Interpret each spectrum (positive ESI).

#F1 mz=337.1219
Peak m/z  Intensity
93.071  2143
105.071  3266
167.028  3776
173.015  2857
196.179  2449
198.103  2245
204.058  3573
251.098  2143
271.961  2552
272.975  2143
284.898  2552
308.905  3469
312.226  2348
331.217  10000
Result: No confident formula. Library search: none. Observed at 1.2 min.

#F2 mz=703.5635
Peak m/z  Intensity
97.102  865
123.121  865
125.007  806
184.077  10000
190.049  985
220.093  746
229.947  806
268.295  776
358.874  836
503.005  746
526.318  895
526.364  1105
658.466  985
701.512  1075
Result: Ion formula probably C40H80O7P+. Another ion of the same compound would help confirm this. Some main peaks are unassigned, so the spectrum may be mixed. Observed at 6.7 min.

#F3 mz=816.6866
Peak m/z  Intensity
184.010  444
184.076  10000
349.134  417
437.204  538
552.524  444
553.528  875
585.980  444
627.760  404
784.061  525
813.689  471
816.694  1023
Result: Probably PC O-39:1, C47H94NO7P, as [M+H]+. Observed at 6.7 min.
Annotated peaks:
816.694 = C47H95NO7P+ precursor
184.076 = C12H10NO+

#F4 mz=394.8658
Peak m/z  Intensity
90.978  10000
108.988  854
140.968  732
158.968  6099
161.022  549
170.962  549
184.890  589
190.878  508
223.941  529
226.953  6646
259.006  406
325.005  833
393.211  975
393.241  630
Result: Reads as inorganic or metal-containing ion. Observed at 9.7 min.

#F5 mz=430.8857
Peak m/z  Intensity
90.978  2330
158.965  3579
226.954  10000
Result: Probably not a sample metabolite as such: salt cluster ion, C3H5N2O13Na5K+. Observed at 10.5 min.

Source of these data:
Mass spectrometer: impact
Run type: blank
Method: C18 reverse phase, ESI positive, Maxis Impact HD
Study: Malawi Legume Study
Repository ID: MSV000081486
